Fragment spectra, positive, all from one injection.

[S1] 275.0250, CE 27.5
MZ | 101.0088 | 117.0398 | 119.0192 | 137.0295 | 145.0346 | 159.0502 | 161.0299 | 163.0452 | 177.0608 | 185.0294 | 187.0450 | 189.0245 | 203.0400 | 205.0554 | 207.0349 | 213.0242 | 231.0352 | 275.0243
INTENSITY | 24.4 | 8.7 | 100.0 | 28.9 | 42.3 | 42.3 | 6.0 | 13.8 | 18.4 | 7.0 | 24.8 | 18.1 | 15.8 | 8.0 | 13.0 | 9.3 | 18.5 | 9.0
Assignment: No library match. Formula: undetermined. Precursor loses CO2 to 231.0352, C3H2O3 to 189.0245.

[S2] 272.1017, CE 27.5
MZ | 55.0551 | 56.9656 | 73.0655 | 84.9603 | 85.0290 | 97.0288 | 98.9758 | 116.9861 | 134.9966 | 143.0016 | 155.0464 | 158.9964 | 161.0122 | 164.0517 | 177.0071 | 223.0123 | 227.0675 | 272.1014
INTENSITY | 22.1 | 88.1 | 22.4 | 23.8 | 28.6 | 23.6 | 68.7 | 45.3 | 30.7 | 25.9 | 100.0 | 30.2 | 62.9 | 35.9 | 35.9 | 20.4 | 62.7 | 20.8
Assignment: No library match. Formula: undetermined. Low-mass fragments fit 97.0288 C5H5O2+, 85.0290 C4H5O2+.

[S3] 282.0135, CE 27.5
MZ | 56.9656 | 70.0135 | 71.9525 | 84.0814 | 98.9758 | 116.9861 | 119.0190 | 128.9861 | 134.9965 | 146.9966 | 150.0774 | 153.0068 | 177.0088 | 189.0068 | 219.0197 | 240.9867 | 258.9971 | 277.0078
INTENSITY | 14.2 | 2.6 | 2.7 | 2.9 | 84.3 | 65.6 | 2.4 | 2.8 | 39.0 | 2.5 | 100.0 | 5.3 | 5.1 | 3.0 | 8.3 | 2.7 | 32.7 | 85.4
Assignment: Reads as calcium adduct ion (CaC6H12NO9+). Estimated probability 0.74.

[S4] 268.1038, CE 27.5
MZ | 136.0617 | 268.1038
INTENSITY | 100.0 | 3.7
ann | C5H6N5+ protonated adenine | C10H14N5O4+ precursor
Assignment: [M+H]+ of C10H13N5O4, probably Adenosine, Nc1ncnc2c1ncn2C1OC(CO)C(O)C1O. Estimated probability 0.84.
Possible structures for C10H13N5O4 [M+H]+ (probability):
- Adenosine, Nc1ncnc2c1ncn2C1OC(CO)C(O)C1O: 0.84
- none of these: 0.16

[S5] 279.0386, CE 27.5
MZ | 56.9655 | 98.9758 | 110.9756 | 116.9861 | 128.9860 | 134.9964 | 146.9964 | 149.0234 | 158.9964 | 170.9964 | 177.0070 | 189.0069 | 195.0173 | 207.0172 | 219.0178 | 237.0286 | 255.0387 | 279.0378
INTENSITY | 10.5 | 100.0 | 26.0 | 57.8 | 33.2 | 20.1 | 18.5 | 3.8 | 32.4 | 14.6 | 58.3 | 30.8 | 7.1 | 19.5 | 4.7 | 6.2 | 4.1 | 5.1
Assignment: Reads as calcium adduct ion (CaC8H15O8+). Estimated probability 0.93.

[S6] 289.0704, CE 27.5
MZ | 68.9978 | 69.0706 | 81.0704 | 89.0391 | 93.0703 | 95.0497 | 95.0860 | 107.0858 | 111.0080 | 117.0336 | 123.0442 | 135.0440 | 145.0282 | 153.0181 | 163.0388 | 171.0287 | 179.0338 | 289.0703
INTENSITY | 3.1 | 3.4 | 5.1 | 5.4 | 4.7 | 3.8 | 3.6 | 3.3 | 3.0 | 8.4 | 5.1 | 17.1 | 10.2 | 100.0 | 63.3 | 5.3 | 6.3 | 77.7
ann | - | - | - | C7H5+ | C7H9+ | - | - | - | - | C8H5O+ | C7H7O2+ | C8H7O2+ | C9H5O2+ | C7H5O4+ | C9H7O3+ | C7H7O5+ | C9H7O4+ | C15H13O6+ precursor
Assignment: [M+H]+ of C15H12O6; probably Eriodictyol, O=C1CC(c2ccc(O)c(O)c2)Oc2cc(O)cc(O)c21 or a near isomer. Estimated probability 0.86.
Possible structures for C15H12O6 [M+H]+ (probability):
- Eriodictyol, O=C1CC(c2ccc(O)c(O)c2)Oc2cc(O)cc(O)c21: 0.46
- 2',3,4,4',6'-pentahydroxychalcone, O=C(C=Cc1ccc(O)c(O)c1)c1c(O)cc(O)cc1O: 0.22
- none of these: 0.32

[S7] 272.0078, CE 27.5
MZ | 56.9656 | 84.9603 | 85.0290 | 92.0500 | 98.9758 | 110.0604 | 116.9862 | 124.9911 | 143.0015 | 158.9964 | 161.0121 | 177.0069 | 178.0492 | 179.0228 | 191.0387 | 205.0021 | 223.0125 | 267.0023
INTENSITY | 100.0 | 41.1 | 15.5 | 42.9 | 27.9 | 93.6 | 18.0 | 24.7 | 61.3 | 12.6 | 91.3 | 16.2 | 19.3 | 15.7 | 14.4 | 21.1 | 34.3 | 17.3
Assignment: Reads as calcium adduct ion (CaC8H10NO7+). Estimated probability 0.55.

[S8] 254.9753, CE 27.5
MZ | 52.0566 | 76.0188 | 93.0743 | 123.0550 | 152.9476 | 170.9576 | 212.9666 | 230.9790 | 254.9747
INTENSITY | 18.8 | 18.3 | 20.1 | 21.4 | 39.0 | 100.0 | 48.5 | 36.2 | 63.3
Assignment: Reads as inorganic or metal-containing ion. Estimated probability 0.65.

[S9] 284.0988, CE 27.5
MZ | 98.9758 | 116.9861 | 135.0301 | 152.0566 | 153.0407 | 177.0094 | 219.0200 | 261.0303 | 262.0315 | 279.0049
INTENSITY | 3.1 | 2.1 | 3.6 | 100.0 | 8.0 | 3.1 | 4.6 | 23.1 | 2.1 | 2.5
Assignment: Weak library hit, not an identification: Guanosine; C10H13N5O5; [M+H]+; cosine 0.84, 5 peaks. Formula: undetermined. Precursor loses C5H8O4 to 152.0566.

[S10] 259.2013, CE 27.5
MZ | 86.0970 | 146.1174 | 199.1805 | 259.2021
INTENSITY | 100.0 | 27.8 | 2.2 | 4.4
ann | C5H12N+ | C7H16NO2+ | - | C13H27N2O3+ precursor
Assignment: Tentatively Leu-leu-ome, COC(=O)C(CC(C)C)NC(=O)C(N)CC(C)C or a related isomer (C13H26N2O3, [M+H]+). Estimated probability 0.52.
Possible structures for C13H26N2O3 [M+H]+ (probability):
- Leu-leu-ome, COC(=O)C(CC(C)C)NC(=O)C(N)CC(C)C: 0.52
- none of these: 0.48

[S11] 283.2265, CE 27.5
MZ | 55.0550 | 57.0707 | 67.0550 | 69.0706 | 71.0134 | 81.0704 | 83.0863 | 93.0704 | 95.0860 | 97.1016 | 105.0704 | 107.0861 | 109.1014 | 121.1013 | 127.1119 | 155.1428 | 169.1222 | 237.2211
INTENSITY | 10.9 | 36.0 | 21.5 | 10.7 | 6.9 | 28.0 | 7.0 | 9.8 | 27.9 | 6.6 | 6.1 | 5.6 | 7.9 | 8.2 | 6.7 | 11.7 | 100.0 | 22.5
ann | C4H7+ | C4H9+ | C5H7+ | C5H9+ | C3H3O2+ | C6H9+ | C6H11+ | C7H9+ | C7H11+ | C7H13+ | C8H9+ | C8H11+ | C8H13+ | C9H13+ | C8H15O+ | C10H19O+ | C10H17O2+ | C16H29O+ loss of CH2O2
Assignment: Tentatively the lipid FA 17:2;O (C17H30O3, [M+H]+). Estimated probability 0.50.

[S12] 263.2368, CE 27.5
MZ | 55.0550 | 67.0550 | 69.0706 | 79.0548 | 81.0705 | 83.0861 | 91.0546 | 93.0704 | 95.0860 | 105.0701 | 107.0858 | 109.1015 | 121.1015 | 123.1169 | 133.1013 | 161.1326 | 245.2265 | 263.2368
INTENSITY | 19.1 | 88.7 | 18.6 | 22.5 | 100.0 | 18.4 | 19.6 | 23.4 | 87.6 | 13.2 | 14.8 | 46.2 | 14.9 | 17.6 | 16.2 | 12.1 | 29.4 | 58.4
ann | C4H7+ | C5H7+ | C5H9+ | C6H7+ | C6H9+ | C6H11+ | C7H7+ | C7H9+ | C7H11+ | C8H9+ | C8H11+ | C8H13+ | C9H13+ | C9H15+ | C10H13+ | C12H17+ | C18H29+ loss of H2O | C18H31O+ precursor
Assignment: Composition C18H31O+; not identified further. Estimated probability 1.00.

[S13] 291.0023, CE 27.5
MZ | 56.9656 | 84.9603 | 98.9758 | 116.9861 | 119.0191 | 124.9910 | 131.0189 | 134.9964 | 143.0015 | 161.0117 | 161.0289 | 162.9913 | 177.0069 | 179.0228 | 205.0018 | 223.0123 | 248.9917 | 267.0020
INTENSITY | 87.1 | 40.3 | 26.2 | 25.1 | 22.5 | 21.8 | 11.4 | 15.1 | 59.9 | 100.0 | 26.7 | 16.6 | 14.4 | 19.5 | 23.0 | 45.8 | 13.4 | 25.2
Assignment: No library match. Formula: undetermined. Precursor loses C2H2O to 248.9917, C3H2O3 to 205.0018.

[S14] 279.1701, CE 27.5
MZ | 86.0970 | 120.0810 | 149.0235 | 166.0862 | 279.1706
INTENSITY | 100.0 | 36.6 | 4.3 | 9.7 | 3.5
ann | C5H12N+ | C8H10N+ | C8H5O3+ | C9H12NO2+ | C15H23N2O3+ precursor
Assignment: Tentatively H-Leu-Phe-OH, CC(C)CC(N)C(=O)NC(Cc1ccccc1)C(=O)O or a related isomer (C15H22N2O3, [M+H]+). Likely class: Carboxylic acids and derivatives. Estimated probability 0.53.
Possible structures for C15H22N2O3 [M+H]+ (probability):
- H-Leu-Phe-OH, CC(C)CC(N)C(=O)NC(Cc1ccccc1)C(=O)O: 0.53
- H-Ile-Phe, CCC(C)C(N)C(=O)NC(Cc1ccccc1)C(=O)O: 0.06
- none of these: 0.41

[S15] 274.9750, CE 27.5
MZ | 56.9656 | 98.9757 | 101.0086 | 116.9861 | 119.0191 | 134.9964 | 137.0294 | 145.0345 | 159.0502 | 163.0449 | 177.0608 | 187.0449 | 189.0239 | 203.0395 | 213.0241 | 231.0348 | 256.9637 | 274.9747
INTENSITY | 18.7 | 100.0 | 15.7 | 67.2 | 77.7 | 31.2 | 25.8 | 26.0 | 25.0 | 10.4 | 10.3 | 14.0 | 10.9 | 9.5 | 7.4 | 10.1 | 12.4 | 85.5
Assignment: Reads as inorganic or metal-containing ion. Estimated probability 0.80.

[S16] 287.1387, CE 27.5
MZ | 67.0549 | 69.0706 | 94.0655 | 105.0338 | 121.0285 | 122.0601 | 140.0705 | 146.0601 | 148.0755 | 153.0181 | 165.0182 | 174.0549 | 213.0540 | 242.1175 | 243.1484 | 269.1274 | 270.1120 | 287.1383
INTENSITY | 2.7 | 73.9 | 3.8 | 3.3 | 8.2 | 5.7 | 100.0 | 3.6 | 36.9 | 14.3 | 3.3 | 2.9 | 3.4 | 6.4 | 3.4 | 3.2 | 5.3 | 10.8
ann | - | C5H9+ | - | - | C7H5O2+ | C7H8NO+ | C7H10NO2+ | - | C9H10NO+ | - | - | - | - | C15H16NO2+ loss of CH3NO | - | - | C16H16NO3+ loss of NH3 | C16H19N2O3+ precursor
Assignment: Ion C16H19N2O3+, likely [M+H]+ of C16H18N2O3; structure open. Estimated probability 0.70.

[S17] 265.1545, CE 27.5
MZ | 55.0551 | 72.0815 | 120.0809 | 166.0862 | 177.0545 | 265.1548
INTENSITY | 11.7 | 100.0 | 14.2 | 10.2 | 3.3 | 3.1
ann | C4H7+ | C4H10N+ | C8H10N+ | C9H12NO2+ loss of C5H9NO | - | C14H21N2O3+ precursor
Assignment: [M+H]+ of C14H20N2O3; probably Valylphenylalanine, CC(C)C(N)C(=O)NC(Cc1ccccc1)C(=O)O or a near isomer. Estimated probability 0.77.
Possible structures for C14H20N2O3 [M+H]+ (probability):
- Valylphenylalanine, CC(C)C(N)C(=O)NC(Cc1ccccc1)C(=O)O: 0.77
- none of these: 0.23

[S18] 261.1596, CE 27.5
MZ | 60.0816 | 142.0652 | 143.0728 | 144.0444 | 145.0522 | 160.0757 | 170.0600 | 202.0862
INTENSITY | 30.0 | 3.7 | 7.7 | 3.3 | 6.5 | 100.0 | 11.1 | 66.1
ann | C3H10N+ protonated trimethylamine | - | - | - | - | C10H10NO+ | - | C12H12NO2+ from *C(Cc1c[nH]c2ccccc12)C(=O)OC
Assignment: [M]+ of C15H21N2O2, probably COC(=O)C(Cc1c[nH]c2ccccc12)[N+](C)(C)C. Likely class: Carboxylic acids and derivatives. Estimated probability 0.71.
Possible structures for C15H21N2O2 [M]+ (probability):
- COC(=O)C(Cc1c[nH]c2ccccc12)[N+](C)(C)C: 0.71
- none of these: 0.29

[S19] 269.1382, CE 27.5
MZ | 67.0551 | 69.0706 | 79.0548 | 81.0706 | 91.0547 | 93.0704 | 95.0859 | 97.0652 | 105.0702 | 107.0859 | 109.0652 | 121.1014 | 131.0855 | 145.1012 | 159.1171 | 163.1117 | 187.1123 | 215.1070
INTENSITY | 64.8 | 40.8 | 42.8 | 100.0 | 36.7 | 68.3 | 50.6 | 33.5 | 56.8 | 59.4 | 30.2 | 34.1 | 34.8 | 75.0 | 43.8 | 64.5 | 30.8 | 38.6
ann | C5H7+ | C5H9+ | C6H7+ | C6H9+ | C7H7+ | C7H9+ | C7H11+ | C6H9O+ | C8H9+ | C8H11+ | C7H9O+ | C9H13+ | C10H11+ | C11H13+ | C12H15+ | C11H15O+ | C13H15O+ loss of CH6O4 | C14H15O2+ loss of 3 H2O
Assignment: Ion C14H21O5+, likely [M+H]+ of C14H20O5; structure open. Estimated probability 0.86.

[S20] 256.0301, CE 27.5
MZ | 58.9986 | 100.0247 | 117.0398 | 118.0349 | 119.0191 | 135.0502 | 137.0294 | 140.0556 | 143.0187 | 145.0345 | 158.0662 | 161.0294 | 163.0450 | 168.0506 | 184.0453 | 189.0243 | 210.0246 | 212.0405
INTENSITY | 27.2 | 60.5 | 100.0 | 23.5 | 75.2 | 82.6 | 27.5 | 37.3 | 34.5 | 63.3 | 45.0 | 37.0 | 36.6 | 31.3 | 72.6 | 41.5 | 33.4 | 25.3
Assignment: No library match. Formula: undetermined. Precursor loses CO2 to 212.0405, CH2O2 to 210.0246.

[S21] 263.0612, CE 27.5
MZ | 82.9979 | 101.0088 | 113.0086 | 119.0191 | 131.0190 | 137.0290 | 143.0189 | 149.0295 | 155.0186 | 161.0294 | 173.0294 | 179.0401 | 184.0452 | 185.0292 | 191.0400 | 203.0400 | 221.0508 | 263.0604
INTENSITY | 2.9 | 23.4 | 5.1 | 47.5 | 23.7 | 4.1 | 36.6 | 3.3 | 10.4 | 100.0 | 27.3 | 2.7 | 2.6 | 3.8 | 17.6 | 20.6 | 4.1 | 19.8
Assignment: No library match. Formula: undetermined. Precursor loses C2H4O2 to 203.0400, C5H8O4 to 131.0190, C6H10O5 to 101.0088.

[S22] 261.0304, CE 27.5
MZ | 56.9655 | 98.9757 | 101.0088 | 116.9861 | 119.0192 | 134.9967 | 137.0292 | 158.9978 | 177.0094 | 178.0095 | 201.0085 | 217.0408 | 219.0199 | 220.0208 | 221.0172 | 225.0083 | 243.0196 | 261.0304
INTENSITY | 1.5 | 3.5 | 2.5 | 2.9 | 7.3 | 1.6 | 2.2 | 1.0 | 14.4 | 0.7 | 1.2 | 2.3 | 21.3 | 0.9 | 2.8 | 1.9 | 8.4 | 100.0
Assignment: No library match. Tentative formulas, best first: C5H14N2O6PS+ (38% of fragment height). Precursor loses H2O to 243.0196, C2H2O to 219.0199, CO2 to 217.0408.

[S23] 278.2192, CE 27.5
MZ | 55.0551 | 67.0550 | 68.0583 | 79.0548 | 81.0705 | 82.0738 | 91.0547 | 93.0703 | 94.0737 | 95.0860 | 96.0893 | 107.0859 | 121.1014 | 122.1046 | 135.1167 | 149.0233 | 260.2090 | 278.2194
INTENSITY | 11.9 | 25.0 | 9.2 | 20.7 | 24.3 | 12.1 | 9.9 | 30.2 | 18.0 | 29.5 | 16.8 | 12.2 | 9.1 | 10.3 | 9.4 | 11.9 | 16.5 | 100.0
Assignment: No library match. Formula: undetermined. Precursor loses H2O to 260.2090. Low-mass fragments fit 95.0860 C7H11+, 81.0705 C6H9+.

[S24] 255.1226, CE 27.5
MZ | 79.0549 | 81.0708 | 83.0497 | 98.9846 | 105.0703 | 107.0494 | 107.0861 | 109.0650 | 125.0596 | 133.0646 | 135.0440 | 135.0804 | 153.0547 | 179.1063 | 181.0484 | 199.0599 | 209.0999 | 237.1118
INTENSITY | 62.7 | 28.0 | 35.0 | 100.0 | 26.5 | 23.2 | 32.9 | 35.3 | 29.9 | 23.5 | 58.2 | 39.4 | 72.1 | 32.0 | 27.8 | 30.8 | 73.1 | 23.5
ann | C6H7+ | C6H9+ | C5H7O+ | - | C8H9+ | C7H7O+ | C8H11+ | C7H9O+ | C7H9O2+ | C9H9O+ | C8H7O2+ | C9H11O+ | C8H9O3+ | C11H15O2+ loss of C2H4O3 | - | C9H11O5+ loss of C4H8 | - | C13H17O4+ loss of H2O
Assignment: Ion C13H19O5+, likely [M+H]+ of C13H18O5; structure open. Estimated probability 0.90.

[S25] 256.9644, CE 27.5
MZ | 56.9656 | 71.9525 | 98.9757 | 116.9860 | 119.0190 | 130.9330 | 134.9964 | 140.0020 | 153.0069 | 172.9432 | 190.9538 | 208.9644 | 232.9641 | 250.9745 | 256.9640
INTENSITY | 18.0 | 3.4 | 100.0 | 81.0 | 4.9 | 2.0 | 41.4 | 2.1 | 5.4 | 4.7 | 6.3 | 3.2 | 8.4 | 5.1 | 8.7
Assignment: Reads as inorganic or metal-containing ion. Estimated probability 0.80.

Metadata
Species named by the depositors: Opuntia dillenii
Acquired on: Q Exactive
Study: Reference metabolome of Opuntia dillenii, several tissues, redundant spectra removed
